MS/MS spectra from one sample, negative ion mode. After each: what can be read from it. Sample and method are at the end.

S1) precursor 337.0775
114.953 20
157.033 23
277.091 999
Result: Best ion formula, uncertain: C12H17O11-. This scan alone may not settle the call. Retention time: 14.2 min. Collision energy 35.

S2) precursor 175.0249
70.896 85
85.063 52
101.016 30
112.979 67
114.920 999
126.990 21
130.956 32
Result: Best ion formula, uncertain: C6H7O6-. This scan alone may not settle the call. Some main peaks are unassigned, so the spectrum may be mixed. Retention time: 14.2 min. Collision energy 35.

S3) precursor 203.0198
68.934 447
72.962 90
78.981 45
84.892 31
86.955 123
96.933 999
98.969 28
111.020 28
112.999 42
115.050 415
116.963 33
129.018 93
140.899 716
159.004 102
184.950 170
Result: Reads as inorganic or metal-containing ion. Retention time: 14.4 min. Collision energy 35.

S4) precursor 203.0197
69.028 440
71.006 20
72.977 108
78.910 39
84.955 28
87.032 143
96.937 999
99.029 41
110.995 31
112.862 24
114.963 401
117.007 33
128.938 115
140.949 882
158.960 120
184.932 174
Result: Reads as inorganic or metal-containing ion. Retention time: 14.6 min. Collision energy 35.

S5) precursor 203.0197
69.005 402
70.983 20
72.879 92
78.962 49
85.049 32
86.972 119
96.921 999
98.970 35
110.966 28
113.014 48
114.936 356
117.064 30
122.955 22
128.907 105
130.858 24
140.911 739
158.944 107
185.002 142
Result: Reads as inorganic or metal-containing ion. Retention time: 14.6 min. Collision energy 35.

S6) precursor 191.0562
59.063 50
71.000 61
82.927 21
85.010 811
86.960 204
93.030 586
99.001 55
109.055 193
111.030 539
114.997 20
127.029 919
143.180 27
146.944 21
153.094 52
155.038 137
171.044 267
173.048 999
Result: C7H11O6-; most likely C7H12O6 as [M-H]-. No structure assigned. Some main peaks are unassigned, so the spectrum may be mixed. Retention time: 14.8 min. Collision energy 35.

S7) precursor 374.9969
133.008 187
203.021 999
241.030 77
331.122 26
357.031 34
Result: Reads as inorganic or metal-containing ion. This scan alone may not settle the call. Retention time: 14.8 min. Collision energy 35.

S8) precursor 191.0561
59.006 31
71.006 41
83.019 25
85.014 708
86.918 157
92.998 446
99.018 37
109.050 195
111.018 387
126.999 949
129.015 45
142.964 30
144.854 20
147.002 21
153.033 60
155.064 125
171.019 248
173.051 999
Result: C7H11O6-; most likely C7H12O6 as [M-H]-. No structure assigned. Some main peaks are unassigned, so the spectrum may be mixed. Retention time: 14.9 min. Collision energy 35.

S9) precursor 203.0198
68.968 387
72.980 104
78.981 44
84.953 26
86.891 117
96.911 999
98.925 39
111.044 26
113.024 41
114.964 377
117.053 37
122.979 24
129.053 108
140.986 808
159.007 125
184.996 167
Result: Reads as inorganic or metal-containing ion. Retention time: 14.9 min. Collision energy 35.

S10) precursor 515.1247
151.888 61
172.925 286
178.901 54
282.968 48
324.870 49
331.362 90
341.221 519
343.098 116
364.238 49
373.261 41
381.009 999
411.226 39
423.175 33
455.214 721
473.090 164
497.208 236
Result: Best ion formula, uncertain: C18H27O17-. Another ion of the same compound would help confirm this. Some main peaks are unassigned, so the spectrum may be mixed. Retention time: 15.0 min. Collision energy 35.

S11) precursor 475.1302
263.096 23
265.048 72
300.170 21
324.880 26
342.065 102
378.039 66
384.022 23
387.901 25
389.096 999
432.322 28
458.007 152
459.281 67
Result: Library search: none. Candidate ion formulas, none certain: C24H22F3N2O3S- (49% of fragment height). Retention time: 15.0 min. Collision energy 35.

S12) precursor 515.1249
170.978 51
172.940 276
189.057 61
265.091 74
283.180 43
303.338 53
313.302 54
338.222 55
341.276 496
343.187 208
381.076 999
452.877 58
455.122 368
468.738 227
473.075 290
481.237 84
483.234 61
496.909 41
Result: Best ion formula, uncertain: C18H27O17-. Another ion of the same compound would help confirm this. Some main peaks are unassigned, so the spectrum may be mixed. Retention time: 15.0 min. Collision energy 35.

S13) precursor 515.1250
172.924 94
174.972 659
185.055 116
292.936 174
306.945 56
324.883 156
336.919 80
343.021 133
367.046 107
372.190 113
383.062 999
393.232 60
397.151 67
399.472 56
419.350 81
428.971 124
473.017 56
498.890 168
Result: Best ion formula, uncertain: C18H27O17-. Another ion of the same compound would help confirm this. Retention time: 15.1 min. Collision energy 35.

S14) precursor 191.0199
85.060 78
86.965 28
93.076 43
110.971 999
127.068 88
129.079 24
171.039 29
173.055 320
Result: Best ion formula, uncertain: C6H7O7-. This scan alone may not settle the call. Some main peaks are unassigned, so the spectrum may be mixed. Retention time: 15.2 min. Collision energy 35.

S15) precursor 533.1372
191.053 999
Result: Best ion formula, uncertain: C18H29O18-. This scan alone may not settle the call. Some main peaks are unassigned, so the spectrum may be mixed. Retention time: 15.3 min. Collision energy 35.

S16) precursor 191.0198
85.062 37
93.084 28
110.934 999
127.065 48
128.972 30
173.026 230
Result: Reads as inorganic or metal-containing ion. Retention time: 15.3 min. Collision energy 35.

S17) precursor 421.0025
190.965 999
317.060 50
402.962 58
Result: Reads as inorganic or metal-containing ion. Retention time: 15.4 min. Collision energy 35.

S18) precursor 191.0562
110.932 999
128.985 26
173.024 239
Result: Best ion formula, uncertain: C7H11O6-. This scan alone may not settle the call. Some main peaks are unassigned, so the spectrum may be mixed. The spectrum may be mixed. Retention time: 15.5 min. Collision energy 35.

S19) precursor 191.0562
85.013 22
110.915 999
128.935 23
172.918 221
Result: Best ion formula, uncertain: C7H11O6-. Some main peaks are unassigned, so the spectrum may be mixed. The spectrum may be mixed. Retention time: 15.6 min. Collision energy 35.

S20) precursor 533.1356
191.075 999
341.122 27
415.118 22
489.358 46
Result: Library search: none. Candidate ion formulas, none certain: C31H21N2O7- (66% of fragment height). Retention time: 15.7 min. Collision energy 35.

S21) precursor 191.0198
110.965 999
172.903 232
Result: Best ion formula, uncertain: C6H7O7-. This scan alone may not settle the call. Some main peaks are unassigned, so the spectrum may be mixed. Retention time: 15.8 min. Collision energy 35.

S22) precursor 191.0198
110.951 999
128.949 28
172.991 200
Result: Best ion formula, uncertain: C6H7O7-. Some main peaks are unassigned, so the spectrum may be mixed. Retention time: 15.8 min. Collision energy 35.

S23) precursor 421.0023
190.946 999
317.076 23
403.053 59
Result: Reads as inorganic or metal-containing ion. Retention time: 15.8 min. Collision energy 35.

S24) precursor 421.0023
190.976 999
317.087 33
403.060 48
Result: Reads as inorganic or metal-containing ion. Retention time: 15.9 min. Collision energy 35.

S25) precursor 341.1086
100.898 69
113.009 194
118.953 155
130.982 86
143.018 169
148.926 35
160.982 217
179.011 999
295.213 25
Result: Best ion formula, uncertain: C12H21O11-. This scan alone may not settle the call. Some main peaks are unassigned, so the spectrum may be mixed. Retention time: 16.0 min. Collision energy 35.

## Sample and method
Listed for the study as a whole: Petroselinum crispum, blank sample
Instrument: LTQ-FT (Thermo Fisher Scientific)
Sample: organism: Petroselinum crispum; treatment: greenhouse grown, 34S labeled; cultivar: Paramount
Dataset: LC-MS analysis of parsley
Repository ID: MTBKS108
